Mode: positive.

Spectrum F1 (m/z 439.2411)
strong (>30%): 201.1228 [C9H17N2O3+]
medium (5-30%): 120.0823 130.0875 141.1046 147.1157 [C11H15+] 156.1027 [C8H14NO2+] 173.1290 [C8H17N2O2+] 183.1134 [C9H15N2O2+] 198.0904 [C13H12NO+] 211.1089 [C10H15N2O3+] 215.1385 [C10H19N2O3+] 229.1176 [C10H17N2O4+] 234.1224 235.1173 [C10H19O6+] 243.1090 260.1950 373.1525 390.1744
Assignment: Tentative composition C22H35N2O7+. A better scan would help confirm this. Confidence 0.77. Observed at 3.7 min.

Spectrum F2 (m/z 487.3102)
strong (>30%): 86.0993 197.1297 215.1394 [C10H19N2O3+]
medium (5-30%): 102.0600 103.0570 120.0832 132.1058 141.0710 183.1477 [C10H19N2O+] 199.1772 216.1388 [C14H18NO+] 217.1481 225.1232 [C11H17N2O3+] 231.1114 [C13H15N2O2+] 243.1332 [C11H19N2O4+] 245.1870 [C12H25N2O3+] 284.1198 468.3578
Assignment: C23H43N4O7+; most likely C23H42N4O7 as [M+H]+. No structure assigned. A better scan would help confirm this. Confidence 0.83. Observed at 3.9 min.

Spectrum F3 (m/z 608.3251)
strong (>30%): 187.1447 [C9H19N2O2+] 201.1262 [C14H17O+] 215.1381 [C10H19N2O3+] 229.1155
medium (5-30%): 86.1026 120.0830 129.1030 [C6H13N2O+] 166.0846 215.1015 [C9H15N2O4+] 216.1424 231.1170 [C18H15+] 251.1036 [C12H15N2O4+] 277.1137 [C9H17N4O6+] 279.1652 [C10H23N4O5+] 314.2052 330.1281 394.1911 [C14H28N5O8+] 508.2975
Assignment: Tentative composition C29H46N5O9+. A better scan would help confirm this. Confidence 0.77. Observed at 3.8 min.

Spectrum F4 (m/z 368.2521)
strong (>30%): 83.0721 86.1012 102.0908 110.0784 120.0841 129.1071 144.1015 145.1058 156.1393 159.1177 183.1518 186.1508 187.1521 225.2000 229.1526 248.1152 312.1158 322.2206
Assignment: Tentative composition C19H34N3O4+. Much of the strong signal is not assigned to this ion. Observed at 3.8 min.

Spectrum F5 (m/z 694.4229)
strong (>30%): 187.1066 [C8H15N2O3+] 223.1563 229.1171 251.1491 361.1970 379.2074 694.4211 [C32H56N9O8+ precursor]
medium (5-30%): 110.0737 120.0834 201.1231 [C9H17N2O3+] 203.1379 [C9H19N2O3+] 214.1591 [C15H20N+] 233.1626 342.2029 343.2021 380.2050 492.2924 563.3240 [C26H43N8O6+]
Assignment: C32H56N9O8+; most likely C32H55N9O8 as [M+H]+. No structure assigned. Confidence 0.88. Observed at 3.7 min.

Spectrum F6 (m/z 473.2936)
strong (>30%): 120.0831 215.1364 229.1527 [C11H21N2O3+] 233.1626 [C14H21N2O+] 243.1329 [C11H19N2O4+] 446.2548
medium (5-30%): 86.0996 129.1050 132.1060 197.1268 [C10H17N2O2+] 199.1060 [C9H15N2O3+] 200.1427 [C14H18N+] 228.1362 229.1163 [C10H17N2O4+] 231.1680 [C11H23N2O3+] 245.1856 [C12H25N2O3+] 248.1596 [C10H22N3O4+] 261.1514
Assignment: Tentative composition C22H41N4O7+. A better scan would help confirm this. Confidence 0.78. Observed at 3.7 min.

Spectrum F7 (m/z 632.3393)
strong (>30%): 185.1662 213.1636 [C16H21+] 272.1736 342.2018
medium (5-30%): 136.0770 173.1299 201.1221 [C9H17N2O3+] 215.1388 [C10H19N2O3+] 229.1519 243.1346 255.1463 265.1206 297.1515 300.1672 312.1663 315.1632 505.2607 [C25H37N4O7+] 632.3378 [C30H46N7O8+ precursor]
Assignment: Tentative composition C30H46N7O8+. A better scan would help confirm this. Confidence 0.70. Observed at 3.8 min.

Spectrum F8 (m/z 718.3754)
strong (>30%): 263.1391 [C14H19N2O3+] 343.1593 344.1659 428.2465
medium (5-30%): 86.1002 159.0947 200.1358 215.1359 229.1169 [C10H17N2O4+] 230.0710 230.1236 [C8H16N5O3+] 279.1275 315.1585 411.2195 429.2455 456.2422 607.3510 718.3776 [C34H52N7O10+ precursor]
Assignment: C34H52N7O10+; most likely C34H51N7O10 as [M+H]+. No structure assigned. Confidence 0.89. Observed at 3.9 min.

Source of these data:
Organism or sample type: Homo sapiens
Mass spectrometer: maXis
Study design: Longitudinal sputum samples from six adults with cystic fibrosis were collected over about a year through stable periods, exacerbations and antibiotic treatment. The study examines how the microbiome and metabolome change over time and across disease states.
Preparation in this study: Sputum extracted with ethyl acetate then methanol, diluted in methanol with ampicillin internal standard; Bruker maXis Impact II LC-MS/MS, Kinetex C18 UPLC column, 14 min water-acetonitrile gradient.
Run details: method: Bruker maXis Impact II, C18 reversed-phase LC-MS/MS; material: sputum; extract: ethyl acetate and methanol; clinical group: cystic fibrosis
Dataset: Longitudinal CF Sputum Samples
Tags: Cystic Fibrosis
